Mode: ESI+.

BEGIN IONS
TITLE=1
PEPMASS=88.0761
88.0761 100 C4H10NO+ precursor
70.0657 49 C4H8N+ loss of H2O
71.0497 6 C4H7O+ loss of NH3
59.0498 6 C3H7O+ loss of CH3N
53.0392 3 C4H5+ loss of H2O + NH3
60.0450 3 C2H6NO+ loss of C2H4
58.0658 2
71.0691 2
72.9985 1
71.0861 1
END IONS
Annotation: Likely formula C4H9NO ([M+H]+, ion C4H10NO+). RT = 20.3 min CE 30.
Candidates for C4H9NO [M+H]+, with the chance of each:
  3-aminobut-3-en-2-ol, C=C(N)C(C)O, p=0.12
  1-aminobut-3-en-1-ol, C=CCC(N)O, p=0.04
  2-methylazetidin-2-ol, CC1(O)CCN1, p=0.04
  other, p=0.80

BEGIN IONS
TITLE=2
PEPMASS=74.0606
56.0501 100 C3H6N+ loss of H2O
74.0606 90 C3H8NO+ precursor
57.0341 49 C3H5O+ loss of NH3
57.0454 24
END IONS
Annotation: Best ion formula, uncertain: C3H8NO+. The spectrum may be mixed. RT = 20.4 min CE 30.
Candidates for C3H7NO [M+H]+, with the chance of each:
  2-aminoprop-2-en-1-ol, C=C(N)CO, p=0.09
  N-Methylacetamide, CNC(C)=O, p=0.08
  Propanamide, CCC(N)=O, p=0.07
  Aminoacetone, CC(=O)CN, p=0.06
  3-aminoprop-2-en-1-ol, NC=CCO, p=0.06
  other, p=0.64

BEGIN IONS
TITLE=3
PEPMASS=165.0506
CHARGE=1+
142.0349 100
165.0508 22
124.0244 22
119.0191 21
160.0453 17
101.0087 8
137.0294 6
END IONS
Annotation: Reads as magnesium adduct ion (MgC6H9N2O2+). RT = 20.4 min CE 30.

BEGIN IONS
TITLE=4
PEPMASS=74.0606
74.0606 100 C3H8NO+ precursor
56.0502 90 C3H6N+ loss of H2O
57.0342 49 C3H5O+ loss of NH3
57.0454 35
END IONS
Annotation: Best ion formula, uncertain: C3H8NO+. The spectrum may be mixed. RT = 20.5 min CE 30.
Candidates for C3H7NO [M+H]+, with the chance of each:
  2-aminoprop-2-en-1-ol, C=C(N)CO, p=0.09
  N-Methylacetamide, CNC(C)=O, p=0.08
  Propanamide, CCC(N)=O, p=0.07
  Aminoacetone, CC(=O)CN, p=0.06
  3-aminoprop-2-en-1-ol, NC=CCO, p=0.06
  other, p=0.64

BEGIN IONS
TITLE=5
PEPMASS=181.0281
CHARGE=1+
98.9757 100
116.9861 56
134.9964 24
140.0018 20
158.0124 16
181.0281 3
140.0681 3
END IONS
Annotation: Reads as calcium adduct ion (CaC6H9N2O2+). RT = 20.5 min CE 30.

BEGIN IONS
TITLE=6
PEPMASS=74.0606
56.0501 100 C3H6N+ loss of H2O
74.0606 94 C3H8NO+ precursor
57.0341 48 C3H5O+ loss of NH3
57.0454 33
END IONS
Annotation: Best ion formula, uncertain: C3H8NO+. The spectrum may be mixed. RT = 20.6 min CE 30.
Candidates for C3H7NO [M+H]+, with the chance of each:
  2-aminoprop-2-en-1-ol, C=C(N)CO, p=0.09
  N-Methylacetamide, CNC(C)=O, p=0.08
  Propanamide, CCC(N)=O, p=0.07
  Aminoacetone, CC(=O)CN, p=0.06
  3-aminoprop-2-en-1-ol, NC=CCO, p=0.06
  other, p=0.64

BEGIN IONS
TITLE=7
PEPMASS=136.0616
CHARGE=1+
136.0617 100 C5H6N5+ precursor
119.0352 2 C5H3N4+ loss of NH3
94.0403 1 C4H4N3+ loss of CH2N2
END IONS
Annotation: Ion formula C5H6N5+; adduct and structure open. RT = 20.6 min CE 30.

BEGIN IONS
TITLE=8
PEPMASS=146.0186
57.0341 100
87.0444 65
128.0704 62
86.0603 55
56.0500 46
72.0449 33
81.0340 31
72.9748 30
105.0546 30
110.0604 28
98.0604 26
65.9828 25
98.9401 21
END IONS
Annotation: No confident match or formula. RT = 20.6 min CE 30.

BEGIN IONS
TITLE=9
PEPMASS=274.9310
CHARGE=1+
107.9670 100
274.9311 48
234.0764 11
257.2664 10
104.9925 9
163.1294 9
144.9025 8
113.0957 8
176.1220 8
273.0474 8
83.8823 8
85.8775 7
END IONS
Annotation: Likely inorganic or metal-containing ion. This scan alone may not settle the call. RT = 20.6 min CE 30.

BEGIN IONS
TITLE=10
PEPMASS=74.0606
56.0501 100 C3H6N+ loss of H2O
74.0606 99 C3H8NO+ precursor
57.0341 46 C3H5O+ loss of NH3
57.0454 22
END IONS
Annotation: Best ion formula, uncertain: C3H8NO+. The spectrum may be mixed. RT = 20.6 min CE 30.
Candidates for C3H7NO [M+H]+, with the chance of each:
  2-aminoprop-2-en-1-ol, C=C(N)CO, p=0.09
  N-Methylacetamide, CNC(C)=O, p=0.08
  Propanamide, CCC(N)=O, p=0.07
  Aminoacetone, CC(=O)CN, p=0.06
  3-aminoprop-2-en-1-ol, NC=CCO, p=0.06
  other, p=0.64

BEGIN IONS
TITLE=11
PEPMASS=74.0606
74.0606 100 C3H8NO+ precursor
56.0502 89 C3H6N+ loss of H2O
57.0341 42 C3H5O+ loss of NH3
57.0454 39
END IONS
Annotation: Best ion formula, uncertain: C3H8NO+. The spectrum may be mixed. RT = 20.7 min CE 30.
Candidates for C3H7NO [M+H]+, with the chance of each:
  2-aminoprop-2-en-1-ol, C=C(N)CO, p=0.09
  N-Methylacetamide, CNC(C)=O, p=0.08
  Propanamide, CCC(N)=O, p=0.07
  Aminoacetone, CC(=O)CN, p=0.06
  3-aminoprop-2-en-1-ol, NC=CCO, p=0.06
  other, p=0.64

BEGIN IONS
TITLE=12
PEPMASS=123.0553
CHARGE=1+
123.0554 100 C6H7N2O+ precursor
80.0500 13 C5H6N+ loss of HNCO
96.0448 4 C5H6NO+ loss of HCN
106.0290 1 C6H4NO+ loss of NH3
78.0343 1 C5H4N+ loss of CH3NO
END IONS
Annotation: [M+H]+ of C6H6N2O; best candidate, uncertain: Nicotinamide, NC(=O)c1cccnc1. Class: Pyridines and derivatives. RT = 20.7 min CE 30.
Candidates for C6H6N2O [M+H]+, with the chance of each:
  Nicotinamide, NC(=O)c1cccnc1, p=0.65
  other, p=0.35

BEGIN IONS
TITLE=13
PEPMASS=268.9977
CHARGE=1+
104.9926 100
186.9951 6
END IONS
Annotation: Reads as salt cluster ion (C6H9O6Na4+). RT = 20.7 min CE 30.

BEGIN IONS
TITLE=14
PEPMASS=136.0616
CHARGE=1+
136.0618 100 C5H6N5+ precursor
119.0353 3 C5H3N4+ loss of NH3
94.0404 1 C4H4N3+ loss of CH2N2
END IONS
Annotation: Ion formula C5H6N5+; adduct and structure open. RT = 20.8 min CE 30.

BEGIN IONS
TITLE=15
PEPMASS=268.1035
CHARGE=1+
136.0616 100 C5H6N5+
268.1033 5 C10H14N5O4+ precursor
END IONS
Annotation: [M+H]+ of C10H13N5O4; a weak lead is Adenosine, Nc1ncnc2c1ncn2C1OC(CO)C(O)C1O or something close to it. RT = 20.8 min CE 30.
Candidates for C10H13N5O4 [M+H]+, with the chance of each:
  2-(hydroxymethyl)-5-(2-imino-1H-purin-9-yl)oxolane-3,4-diol, N=c1nc2c(c[nH]1)ncn2C1OC(CO)C(O)C1O, p=0.22
  2-(6-aminopurin-9-yl)-5-methoxyoxolane-3,4-diol, COC1OC(n2cnc3c(N)ncnc32)C(O)C1O, p=0.10
  Adenosine, Nc1ncnc2c1ncn2C1OC(CO)C(O)C1O, p=0.09
  Nc1nncc2c1ncn2C1OC(CO)C(O)C1O, p=0.05
  2-(6-aminopurin-9-yl)oxane-3,4,5-triol, Nc1ncnc2c1ncn2C1OCC(O)C(O)C1O, p=0.04
  other, p=0.50

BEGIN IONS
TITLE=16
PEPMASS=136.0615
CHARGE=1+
136.0617 100 C5H6N5+ precursor
119.0353 2 C5H3N4+ loss of NH3
94.0403 1 C4H4N3+ loss of CH2N2
END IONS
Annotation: Ion formula C5H6N5+; adduct and structure open. Possibly formed in the source. RT = 20.8 min CE 30.

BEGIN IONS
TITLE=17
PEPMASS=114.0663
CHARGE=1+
114.0664 100 C4H8N3O+ precursor
86.0717 13 C3H8N3+ loss of CO
86.0605 2
72.0449 2 C3H6NO+ loss of CH2N2
72.0813 2
104.0820 1
79.0547 1
58.0658 1 C3H8N+ loss of CN2O
69.0705 1
96.0811 1
END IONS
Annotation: [M+H]+ of C4H7N3O; a weak lead is Creatinine, CN1CC(=O)NC1=N or something close to it. Class: Carboxylic acids and derivatives. RT = 20.8 min CE 30.
Candidates, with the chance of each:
  Creatinine, CN1CC(=O)NC1=N as [M+H]+, p=0.37
  Creatine, CN(CC(=O)O)C(=N)N as [M+H-H2O]+, p=0.07
  other, p=0.56

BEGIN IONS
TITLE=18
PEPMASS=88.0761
88.0761 100 C4H10NO+ precursor
70.0657 49 C4H8N+ loss of H2O
71.0497 7 C4H7O+ loss of NH3
60.0450 4 C2H6NO+ loss of C2H4
59.0497 4 C3H7O+ loss of CH3N
53.0392 3 C4H5+ loss of H2O + NH3
58.0658 2
71.0861 1
71.0689 1
56.0501 1
END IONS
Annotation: Likely formula C4H9NO ([M+H]+, ion C4H10NO+). RT = 20.9 min CE 30.
Candidates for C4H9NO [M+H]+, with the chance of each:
  3-aminobut-3-en-2-ol, C=C(N)C(C)O, p=0.12
  1-aminobut-3-en-1-ol, C=CCC(N)O, p=0.04
  2-methylazetidin-2-ol, CC1(O)CCN1, p=0.04
  other, p=0.80

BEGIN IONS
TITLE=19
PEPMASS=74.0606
56.0501 100 C3H6N+ loss of H2O
74.0606 95 C3H8NO+ precursor
57.0341 48 C3H5O+ loss of NH3
57.0454 19
END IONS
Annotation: Best ion formula, uncertain: C3H8NO+. The spectrum may be mixed. RT = 20.9 min CE 30.
Candidates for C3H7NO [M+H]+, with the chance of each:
  2-aminoprop-2-en-1-ol, C=C(N)CO, p=0.09
  N-Methylacetamide, CNC(C)=O, p=0.08
  Propanamide, CCC(N)=O, p=0.07
  Aminoacetone, CC(=O)CN, p=0.06
  3-aminoprop-2-en-1-ol, NC=CCO, p=0.06
  other, p=0.64

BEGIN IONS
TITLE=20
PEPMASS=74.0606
74.0606 100 C3H8NO+ precursor
56.0501 96 C3H6N+ loss of H2O
57.0341 55 C3H5O+ loss of NH3
57.0454 18
END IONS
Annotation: Best ion formula, uncertain: C3H8NO+. The spectrum may be mixed. RT = 21.0 min CE 30.
Candidates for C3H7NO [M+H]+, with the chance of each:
  2-aminoprop-2-en-1-ol, C=C(N)CO, p=0.09
  N-Methylacetamide, CNC(C)=O, p=0.08
  Propanamide, CCC(N)=O, p=0.07
  Aminoacetone, CC(=O)CN, p=0.06
  3-aminoprop-2-en-1-ol, NC=CCO, p=0.06
  other, p=0.64

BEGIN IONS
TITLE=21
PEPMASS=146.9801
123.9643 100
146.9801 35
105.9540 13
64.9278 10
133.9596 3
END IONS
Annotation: Reads as magnesium adduct ion (MgC2H4N2O2Cl+). RT = 21.2 min CE 30.

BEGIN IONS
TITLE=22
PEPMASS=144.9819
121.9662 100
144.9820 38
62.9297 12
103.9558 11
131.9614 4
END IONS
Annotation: Likely inorganic or metal-containing ion. RT = 21.2 min CE 30.

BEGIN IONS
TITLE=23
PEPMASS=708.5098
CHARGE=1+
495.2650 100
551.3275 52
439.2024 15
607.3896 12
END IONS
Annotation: Tentative formulas, best first: C44H71NO4P+ (96% of fragment height). RT = 21.2 min CE 30.

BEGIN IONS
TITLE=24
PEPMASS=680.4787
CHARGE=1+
495.2652 100 C30H40O4P+
551.3278 45 C34H48O4P+
439.2023 16 C26H32O4P+
607.3899 9 C38H56O4P+ loss of C4H11N
END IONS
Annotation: [M+NH4]+ of C42H63O4P; a weak lead is Tris(2,4-di-tert-butylphenyl)phosphate, CC(C)(C)c1ccc(OP(=O)(Oc2ccc(C(C)(C)C)cc2C(C)(C)C)Oc2ccc(C(C)(C)C)cc2C(C)(C)C)c(C(C)(C)C)c1 or something close to it. Class: Organic phosphoric acids and derivatives. RT = 21.3 min CE 30.
Candidates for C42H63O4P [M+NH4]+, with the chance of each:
  Tris(2,4-di-tert-butylphenyl)phosphate, CC(C)(C)c1ccc(OP(=O)(Oc2ccc(C(C)(C)C)cc2C(C)(C)C)Oc2ccc(C(C)(C)C)cc2C(C)(C)C)c(C(C)(C)C)c1, p=0.32
  other, p=0.68

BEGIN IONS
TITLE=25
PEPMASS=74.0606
74.0606 100 C3H8NO+ precursor
56.0502 91 C3H6N+ loss of H2O
57.0342 48 C3H5O+ loss of NH3
57.0454 22
70.0657 7
END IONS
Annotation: Best ion formula, uncertain: C3H8NO+. The spectrum may be mixed. RT = 21.6 min CE 30.
Candidates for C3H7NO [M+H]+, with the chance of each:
  2-aminoprop-2-en-1-ol, C=C(N)CO, p=0.15
  N-Methylacetamide, CNC(C)=O, p=0.11
  Propanamide, CCC(N)=O, p=0.09
  3-aminoprop-2-en-1-ol, NC=CCO, p=0.08
  Aminoacetone, CC(=O)CN, p=0.07
  other, p=0.50

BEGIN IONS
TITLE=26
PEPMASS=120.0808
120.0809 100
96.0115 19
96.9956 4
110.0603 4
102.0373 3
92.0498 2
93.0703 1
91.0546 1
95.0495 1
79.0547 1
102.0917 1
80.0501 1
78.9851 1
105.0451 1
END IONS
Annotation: Best ion formula, uncertain: C8H10N+. The call may need more than this one scan. The spectrum may be mixed. RT = 21.6 min CE 30.

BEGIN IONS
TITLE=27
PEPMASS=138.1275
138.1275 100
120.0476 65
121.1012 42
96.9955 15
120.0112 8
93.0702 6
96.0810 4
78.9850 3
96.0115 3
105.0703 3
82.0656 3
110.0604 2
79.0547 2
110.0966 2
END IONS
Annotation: Ion formula C9H16N+; adduct and structure open. The spectrum may be mixed. RT = 21.7 min CE 30.

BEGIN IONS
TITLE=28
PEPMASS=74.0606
56.0501 100 C3H6N+ loss of H2O
74.0606 98 C3H8NO+ precursor
57.0341 46 C3H5O+ loss of NH3
57.0454 32
70.0656 6
END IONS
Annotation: Best ion formula, uncertain: C3H8NO+. The spectrum may be mixed. RT = 21.7 min CE 30.
Candidates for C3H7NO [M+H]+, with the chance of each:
  2-aminoprop-2-en-1-ol, C=C(N)CO, p=0.09
  N-Methylacetamide, CNC(C)=O, p=0.08
  Propanamide, CCC(N)=O, p=0.07
  Aminoacetone, CC(=O)CN, p=0.06
  3-aminoprop-2-en-1-ol, NC=CCO, p=0.06
  other, p=0.64

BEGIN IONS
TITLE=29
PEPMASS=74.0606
56.0501 100 C3H6N+ loss of H2O
74.0606 94 C3H8NO+ precursor
57.0341 46 C3H5O+ loss of NH3
57.0454 38
70.0657 6
END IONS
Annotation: Best ion formula, uncertain: C3H8NO+. The spectrum may be mixed. RT = 21.8 min CE 30.
Candidates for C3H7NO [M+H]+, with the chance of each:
  2-aminoprop-2-en-1-ol, C=C(N)CO, p=0.09
  N-Methylacetamide, CNC(C)=O, p=0.08
  Propanamide, CCC(N)=O, p=0.07
  Aminoacetone, CC(=O)CN, p=0.06
  3-aminoprop-2-en-1-ol, NC=CCO, p=0.06
  other, p=0.64

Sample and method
Species: Mus musculus
Mass spectrometer: Thermo Q Exactive HF-X Orbitrap
Study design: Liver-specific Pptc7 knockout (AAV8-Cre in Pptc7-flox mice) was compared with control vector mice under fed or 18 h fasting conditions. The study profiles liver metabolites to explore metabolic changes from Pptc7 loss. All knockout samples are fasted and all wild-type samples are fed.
Treatment: fed (control)
Genotype: wild type
Extract: acetonitrile/methanol/water 4/4/2
Method: HILIC positive mode
Material: Liver
Study: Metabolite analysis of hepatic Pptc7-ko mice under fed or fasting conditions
